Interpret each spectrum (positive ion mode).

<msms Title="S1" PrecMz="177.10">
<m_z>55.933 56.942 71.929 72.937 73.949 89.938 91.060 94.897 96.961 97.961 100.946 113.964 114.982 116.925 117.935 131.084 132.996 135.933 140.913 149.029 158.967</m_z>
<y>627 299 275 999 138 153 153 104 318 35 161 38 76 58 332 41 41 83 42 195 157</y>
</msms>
Reads as inorganic or metal-containing ion. Confidence 0.80. Retention 54 s.

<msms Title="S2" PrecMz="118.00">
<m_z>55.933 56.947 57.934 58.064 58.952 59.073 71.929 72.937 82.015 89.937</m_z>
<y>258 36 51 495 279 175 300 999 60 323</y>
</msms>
Reads as inorganic or metal-containing ion. Confidence 0.80. Retention 54 s.

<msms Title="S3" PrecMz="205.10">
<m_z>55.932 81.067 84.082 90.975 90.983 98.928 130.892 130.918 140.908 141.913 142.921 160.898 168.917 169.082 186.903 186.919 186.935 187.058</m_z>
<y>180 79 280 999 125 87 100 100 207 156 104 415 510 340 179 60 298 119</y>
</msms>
Reads as inorganic or metal-containing ion. A better scan would help confirm this. Confidence 0.78. Retention 54 s.

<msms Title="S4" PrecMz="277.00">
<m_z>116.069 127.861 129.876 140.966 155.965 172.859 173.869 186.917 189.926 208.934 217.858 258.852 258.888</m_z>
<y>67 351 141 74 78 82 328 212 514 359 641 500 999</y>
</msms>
Reads as inorganic or metal-containing ion. A better scan would help confirm this. Confidence 0.78. Retention 54 s.

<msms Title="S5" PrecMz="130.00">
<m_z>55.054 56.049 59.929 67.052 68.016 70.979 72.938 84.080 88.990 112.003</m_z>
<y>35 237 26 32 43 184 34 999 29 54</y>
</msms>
Reads as inorganic or metal-containing ion. A better scan would help confirm this. Confidence 0.78. Retention 54 s.

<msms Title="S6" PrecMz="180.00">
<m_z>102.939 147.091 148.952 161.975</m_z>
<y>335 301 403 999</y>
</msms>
Reads as inorganic or metal-containing ion. A better scan would help confirm this. Confidence 0.78. Retention 54 s.

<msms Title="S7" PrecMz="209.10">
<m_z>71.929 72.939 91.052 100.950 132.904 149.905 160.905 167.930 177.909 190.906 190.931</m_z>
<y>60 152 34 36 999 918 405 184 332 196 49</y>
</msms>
Reads as inorganic or metal-containing ion. Confidence 0.80. Retention 54 s.

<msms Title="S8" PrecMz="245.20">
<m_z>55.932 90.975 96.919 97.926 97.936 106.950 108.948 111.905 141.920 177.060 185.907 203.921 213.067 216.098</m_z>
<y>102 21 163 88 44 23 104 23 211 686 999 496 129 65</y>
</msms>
Reads as inorganic or metal-containing ion. Confidence 0.80. Retention 55 s.

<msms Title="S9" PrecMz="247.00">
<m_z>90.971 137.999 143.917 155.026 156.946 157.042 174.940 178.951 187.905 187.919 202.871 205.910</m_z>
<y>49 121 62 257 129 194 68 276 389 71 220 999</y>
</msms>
Reads as inorganic or metal-containing ion. A better scan would help confirm this. Confidence 0.78. Retention 55 s.

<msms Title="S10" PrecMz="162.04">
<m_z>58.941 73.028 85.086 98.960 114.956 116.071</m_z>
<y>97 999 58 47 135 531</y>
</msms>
No confident match or formula. Retention 55 s.

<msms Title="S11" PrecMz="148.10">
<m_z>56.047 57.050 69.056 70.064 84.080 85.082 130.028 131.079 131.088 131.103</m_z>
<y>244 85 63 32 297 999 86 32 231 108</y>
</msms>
Reads as inorganic or metal-containing ion. A better scan would help confirm this. Confidence 0.77. Retention 55 s.

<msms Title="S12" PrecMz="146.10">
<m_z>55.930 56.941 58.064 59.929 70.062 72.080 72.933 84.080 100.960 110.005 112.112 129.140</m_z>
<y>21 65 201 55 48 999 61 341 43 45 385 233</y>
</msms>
Reads as inorganic or metal-containing ion. A better scan would help confirm this. Confidence 0.78. Retention 56 s.

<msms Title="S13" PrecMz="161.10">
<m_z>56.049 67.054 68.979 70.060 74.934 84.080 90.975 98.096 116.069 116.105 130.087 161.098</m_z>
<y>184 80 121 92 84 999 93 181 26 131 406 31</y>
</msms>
Reads as inorganic or metal-containing ion. A better scan would help confirm this. Confidence 0.78. Retention 56 s.

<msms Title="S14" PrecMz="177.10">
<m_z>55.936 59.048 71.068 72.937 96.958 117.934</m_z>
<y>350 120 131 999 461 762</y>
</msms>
Reads as inorganic or metal-containing ion. A better scan would help confirm this. Confidence 0.78. Retention 56 s.

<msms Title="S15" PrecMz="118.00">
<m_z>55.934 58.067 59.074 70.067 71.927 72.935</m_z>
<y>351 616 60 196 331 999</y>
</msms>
Reads as inorganic or metal-containing ion. Confidence 0.80. Retention 56 s.

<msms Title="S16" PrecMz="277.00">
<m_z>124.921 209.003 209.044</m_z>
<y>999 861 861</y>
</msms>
Reads as inorganic or metal-containing ion. A better scan would help confirm this. Confidence 0.78. Retention 56 s.

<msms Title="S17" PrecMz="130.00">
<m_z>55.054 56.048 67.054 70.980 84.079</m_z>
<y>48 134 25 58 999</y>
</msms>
Reads as inorganic or metal-containing ion. A better scan would help confirm this. Confidence 0.78. Retention 57 s.

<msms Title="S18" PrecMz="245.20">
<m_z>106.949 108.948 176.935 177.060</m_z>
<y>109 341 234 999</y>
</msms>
Reads as inorganic or metal-containing ion. A better scan would help confirm this. Confidence 0.78. Retention 57 s.

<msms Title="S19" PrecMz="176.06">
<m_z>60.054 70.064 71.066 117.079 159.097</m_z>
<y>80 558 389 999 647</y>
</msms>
Reads as inorganic or metal-containing ion. A better scan would help confirm this. Confidence 0.78. Retention 57 s.

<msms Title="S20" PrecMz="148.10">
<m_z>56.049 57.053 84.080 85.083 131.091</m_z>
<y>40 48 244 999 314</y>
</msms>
Reads as inorganic or metal-containing ion. A better scan would help confirm this. Confidence 0.78. Retention 58 s.

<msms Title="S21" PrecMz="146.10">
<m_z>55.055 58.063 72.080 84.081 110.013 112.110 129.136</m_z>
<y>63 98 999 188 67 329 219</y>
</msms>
Reads as inorganic or metal-containing ion. A better scan would help confirm this. Confidence 0.78. Retention 58 s.

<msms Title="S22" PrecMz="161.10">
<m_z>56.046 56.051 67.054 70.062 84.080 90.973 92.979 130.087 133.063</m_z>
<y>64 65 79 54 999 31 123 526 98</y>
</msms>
Reads as inorganic or metal-containing ion. A better scan would help confirm this. Confidence 0.78. The spectrum may be mixed. Retention 58 s.

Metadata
Source: Mus musculus
Mass spectrometer: ABI Sciex 5600 TripleTOF
Treatment: PCB126
Genotype: wild type
Material: serum
Sample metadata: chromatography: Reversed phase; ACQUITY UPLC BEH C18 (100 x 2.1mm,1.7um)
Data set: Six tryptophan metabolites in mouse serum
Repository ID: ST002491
